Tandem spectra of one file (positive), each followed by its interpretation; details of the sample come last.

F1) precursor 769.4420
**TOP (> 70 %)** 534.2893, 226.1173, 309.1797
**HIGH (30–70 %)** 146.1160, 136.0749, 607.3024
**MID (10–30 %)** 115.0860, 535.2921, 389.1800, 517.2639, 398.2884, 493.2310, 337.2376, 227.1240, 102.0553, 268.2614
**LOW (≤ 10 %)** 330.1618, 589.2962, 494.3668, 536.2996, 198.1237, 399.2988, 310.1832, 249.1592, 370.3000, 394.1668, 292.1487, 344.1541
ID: By mass alone: 115.0860 C5H11N2O+, 102.0553 C4H8NO2+. Formula: undetermined. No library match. Retention time: 346 s.

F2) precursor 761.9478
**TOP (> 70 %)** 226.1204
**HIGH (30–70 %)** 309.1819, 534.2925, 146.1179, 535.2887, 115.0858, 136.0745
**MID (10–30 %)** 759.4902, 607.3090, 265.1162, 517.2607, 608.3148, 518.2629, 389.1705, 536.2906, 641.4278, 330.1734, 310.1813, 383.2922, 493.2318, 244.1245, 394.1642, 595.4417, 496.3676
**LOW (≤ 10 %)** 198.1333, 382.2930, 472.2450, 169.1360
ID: By mass alone: 115.0858 C5H11N2O+. Formula: undetermined. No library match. Retention time: 360 s.

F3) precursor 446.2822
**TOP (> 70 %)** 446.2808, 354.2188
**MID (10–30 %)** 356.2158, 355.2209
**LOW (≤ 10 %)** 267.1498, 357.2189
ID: Tentative composition C27H41ClNO2+. Estimated probability 0.58. Retention time: 365 s.
Structure candidates for C27H41ClNO2 [M]+, most likely first: 0.26 Strepthonium A, CC(C)(C)CC(C)(C)c1ccc(OCCOCC[N+](C)(C)Cc2ccccc2)c(Cl)c1 | 0.74 other
Assigned peaks: 267.1498: C16H24ClO+ | 354.2188: C20H33ClNO2+ loss of C7H8 | 356.2158: C23H31ClN+ loss of C4H10O2 | 446.2808: C27H41ClNO2+ (precursor)

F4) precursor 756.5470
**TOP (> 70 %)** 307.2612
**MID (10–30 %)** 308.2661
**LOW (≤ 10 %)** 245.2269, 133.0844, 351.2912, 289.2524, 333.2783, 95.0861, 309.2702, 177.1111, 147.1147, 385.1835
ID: By mass alone: 95.0861 C7H11+. Tentative formulas, best first: C40H80NNaO8P+ (score 0.12, explains 94%). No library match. Retention time: 382 s.

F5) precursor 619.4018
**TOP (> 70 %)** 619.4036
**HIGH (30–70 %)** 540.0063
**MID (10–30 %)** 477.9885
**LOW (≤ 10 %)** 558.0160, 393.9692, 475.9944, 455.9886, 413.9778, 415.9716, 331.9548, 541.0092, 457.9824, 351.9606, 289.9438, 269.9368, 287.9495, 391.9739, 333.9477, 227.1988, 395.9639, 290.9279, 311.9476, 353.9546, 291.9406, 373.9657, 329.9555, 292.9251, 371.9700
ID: Tentative composition C30H60NaO11+. Retention time: 386 s.

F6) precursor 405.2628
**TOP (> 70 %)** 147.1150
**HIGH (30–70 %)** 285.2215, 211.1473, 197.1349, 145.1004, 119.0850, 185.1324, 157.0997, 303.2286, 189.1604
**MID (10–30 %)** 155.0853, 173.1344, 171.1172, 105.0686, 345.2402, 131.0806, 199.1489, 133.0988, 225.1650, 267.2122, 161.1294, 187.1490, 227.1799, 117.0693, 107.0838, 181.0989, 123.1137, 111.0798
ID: Ion formula C24H37O5+; adduct and structure open. Estimated probability 0.99. Retention time: 398 s.
Assigned peaks: 105.0686: C8H9+ | 111.0798: C7H11O+ | 117.0693: C9H9+ | 119.0850: C9H11+ | 145.1004: C11H13+ | 155.0853: C12H11+ | 157.0997: C12H13+ | 171.1172: C13H15+ | 185.1324: C14H17+ | 187.1490: C14H19+ | 199.1489: C15H19+ | 211.1473: C16H19+ | 225.1650: C17H21+ | 227.1799: C17H23+ | 267.2122: C20H27+ | 285.2215: C20H29O+ | 303.2286: C20H31O2+ | 345.2402: C22H33O3+ loss of C2H4O2

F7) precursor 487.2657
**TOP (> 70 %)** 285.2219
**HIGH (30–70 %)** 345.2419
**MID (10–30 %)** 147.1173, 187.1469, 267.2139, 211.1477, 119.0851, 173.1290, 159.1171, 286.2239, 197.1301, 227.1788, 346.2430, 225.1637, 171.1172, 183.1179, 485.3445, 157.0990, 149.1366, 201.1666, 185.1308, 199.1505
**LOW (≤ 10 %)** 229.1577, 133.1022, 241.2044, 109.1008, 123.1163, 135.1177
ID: By mass alone: 171.1172 C13H15+, 159.1171 C12H15+, 147.1173 C11H15+, 135.1177 C10H15+, 133.1022 C10H13+, 123.1163 C9H15+, 119.0851 C9H11+, 109.1008 C8H13+. Formula: undetermined. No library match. Retention time: 398 s.

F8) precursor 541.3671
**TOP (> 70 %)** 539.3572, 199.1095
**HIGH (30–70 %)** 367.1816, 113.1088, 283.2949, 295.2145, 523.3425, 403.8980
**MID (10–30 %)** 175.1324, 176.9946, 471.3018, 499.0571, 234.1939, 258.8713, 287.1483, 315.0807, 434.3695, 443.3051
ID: Tentative composition C28H55NaO6P+. Another ion of the same compound would help confirm this. Retention time: 410 s.

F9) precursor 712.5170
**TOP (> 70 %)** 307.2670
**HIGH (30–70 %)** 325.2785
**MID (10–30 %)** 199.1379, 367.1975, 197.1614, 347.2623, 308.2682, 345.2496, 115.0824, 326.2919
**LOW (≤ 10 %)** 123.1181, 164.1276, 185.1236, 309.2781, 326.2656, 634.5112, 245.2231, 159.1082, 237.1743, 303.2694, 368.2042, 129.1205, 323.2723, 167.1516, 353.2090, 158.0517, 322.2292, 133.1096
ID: By mass alone: 164.1276 C7H18NO3+. Formula: undetermined. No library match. Retention time: 411 s.

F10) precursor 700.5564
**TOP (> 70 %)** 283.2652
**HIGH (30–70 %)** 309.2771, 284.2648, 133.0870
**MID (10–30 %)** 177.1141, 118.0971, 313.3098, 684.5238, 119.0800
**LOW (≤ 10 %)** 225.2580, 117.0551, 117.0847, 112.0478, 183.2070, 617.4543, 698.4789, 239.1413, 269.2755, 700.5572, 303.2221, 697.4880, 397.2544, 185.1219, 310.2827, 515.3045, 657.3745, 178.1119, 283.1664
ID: Tentative composition C36H78NO11+. Retention time: 476 s.

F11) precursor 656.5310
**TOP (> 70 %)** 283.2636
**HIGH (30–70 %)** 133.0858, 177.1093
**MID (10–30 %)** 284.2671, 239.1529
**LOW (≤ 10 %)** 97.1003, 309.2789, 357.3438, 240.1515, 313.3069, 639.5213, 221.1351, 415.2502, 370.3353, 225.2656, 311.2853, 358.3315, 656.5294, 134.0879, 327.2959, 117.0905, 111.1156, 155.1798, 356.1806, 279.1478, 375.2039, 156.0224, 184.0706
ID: Tentative composition C34H74NO10+. Estimated probability 0.58. Retention time: 477 s.
Assigned peaks: 97.1003: C7H13+ | 111.1156: C8H15+ | 117.0905: C6H13O2+ | 155.1798: C11H23+ | 283.2636: C18H35O2+ | 309.2789: C20H37O2+ | 313.3069: C20H41O2+ | 358.3315: C21H44NO3+ | 415.2502: C18H39O10+ | 656.5294: C34H74NO10+ (precursor)

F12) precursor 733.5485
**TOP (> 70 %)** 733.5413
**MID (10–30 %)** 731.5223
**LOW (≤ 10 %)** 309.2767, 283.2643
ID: Tentative composition C38H78NaO11+. Another ion of the same compound would help confirm this. Retention time: 509 s.

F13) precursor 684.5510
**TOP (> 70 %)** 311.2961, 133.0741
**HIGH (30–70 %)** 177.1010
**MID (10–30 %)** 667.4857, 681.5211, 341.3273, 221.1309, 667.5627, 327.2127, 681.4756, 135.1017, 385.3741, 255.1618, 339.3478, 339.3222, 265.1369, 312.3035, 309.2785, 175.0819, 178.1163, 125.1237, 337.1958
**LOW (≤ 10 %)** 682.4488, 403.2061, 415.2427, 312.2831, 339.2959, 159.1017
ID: By mass alone: 135.1017 C6H15O3+. Formula: undetermined. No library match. Retention time: 510 s.

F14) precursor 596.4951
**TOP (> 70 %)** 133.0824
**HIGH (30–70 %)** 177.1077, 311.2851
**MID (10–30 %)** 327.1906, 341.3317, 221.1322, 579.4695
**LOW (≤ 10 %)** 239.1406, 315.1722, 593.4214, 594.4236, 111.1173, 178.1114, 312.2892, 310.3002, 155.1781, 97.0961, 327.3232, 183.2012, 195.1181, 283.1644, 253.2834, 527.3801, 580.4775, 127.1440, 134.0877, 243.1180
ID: Losses from the precursor: NH3 to 579.4695. By mass alone: 155.1781 C11H23+, 111.1173 C8H15+. Formula: undetermined. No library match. Retention time: 513 s.

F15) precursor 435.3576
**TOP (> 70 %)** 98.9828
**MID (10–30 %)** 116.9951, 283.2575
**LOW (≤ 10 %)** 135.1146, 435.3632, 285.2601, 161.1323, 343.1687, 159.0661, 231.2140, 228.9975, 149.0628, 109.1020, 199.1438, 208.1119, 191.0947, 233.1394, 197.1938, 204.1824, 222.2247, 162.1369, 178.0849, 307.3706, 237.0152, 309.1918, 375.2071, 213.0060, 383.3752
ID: [M+H]+ of C24H51O4P; best candidate, uncertain: Tris(2-ethylhexyl)phosphate, CCCCC(CC)COP(=O)(OCC(CC)CCCC)OCC(CC)CCCC. Another ion of the same compound would help confirm this. Estimated probability 0.52. Retention time: 537 s.
Assigned peaks: 98.9828: H4O4P+ | 109.1020: C8H13+ | 161.1323: C12H17+ | 435.3632: C24H52O4P+ (precursor)

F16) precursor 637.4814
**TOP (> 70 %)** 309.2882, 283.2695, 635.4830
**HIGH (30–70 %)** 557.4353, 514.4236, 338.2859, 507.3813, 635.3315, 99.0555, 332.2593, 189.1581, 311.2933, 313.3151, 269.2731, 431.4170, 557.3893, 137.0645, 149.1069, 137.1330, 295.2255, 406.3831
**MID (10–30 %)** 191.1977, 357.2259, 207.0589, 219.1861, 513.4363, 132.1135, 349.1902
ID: By mass alone: 137.1330 C10H17+, 132.1135 C5H14N3O+, 99.0555 C4H7N2O+. Formula: undetermined. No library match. Retention time: 542 s.

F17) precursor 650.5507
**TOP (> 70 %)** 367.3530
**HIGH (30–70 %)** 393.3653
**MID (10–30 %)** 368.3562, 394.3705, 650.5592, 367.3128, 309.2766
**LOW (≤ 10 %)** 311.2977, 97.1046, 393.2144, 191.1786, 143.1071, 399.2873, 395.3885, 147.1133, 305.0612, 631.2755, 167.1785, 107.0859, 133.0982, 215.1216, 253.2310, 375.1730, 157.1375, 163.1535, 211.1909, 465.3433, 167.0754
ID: By mass alone: 167.1785 C12H23+, 143.1071 C8H15O2+, 107.0859 C8H11+. Formula: undetermined. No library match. Retention time: 550 s.

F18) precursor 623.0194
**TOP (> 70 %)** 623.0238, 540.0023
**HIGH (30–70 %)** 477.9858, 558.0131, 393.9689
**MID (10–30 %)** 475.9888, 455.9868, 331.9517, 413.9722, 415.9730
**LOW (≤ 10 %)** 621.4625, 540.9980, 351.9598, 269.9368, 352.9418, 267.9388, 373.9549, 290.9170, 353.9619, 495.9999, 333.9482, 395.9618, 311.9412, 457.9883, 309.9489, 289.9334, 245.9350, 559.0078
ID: Likely inorganic or metal-containing ion. Estimated probability 0.80. Retention time: 565 s.

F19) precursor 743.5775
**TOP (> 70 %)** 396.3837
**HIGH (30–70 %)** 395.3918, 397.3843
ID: Tentative composition C44H80NaO7+. Another ion of the same compound would help confirm this. Retention time: 577 s.

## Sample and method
Organism or sample type: Actinomycetes
Preparation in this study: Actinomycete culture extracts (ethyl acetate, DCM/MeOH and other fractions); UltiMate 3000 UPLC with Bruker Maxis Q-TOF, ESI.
Study design: Actinomycete strains were extracted with different solvents and profiled by LC-MS/MS to mine peptides and other novel compounds. The design compares extracts of several strains and extraction fractions.
Data set: T ISH SEVEN STRAIN MODELLING
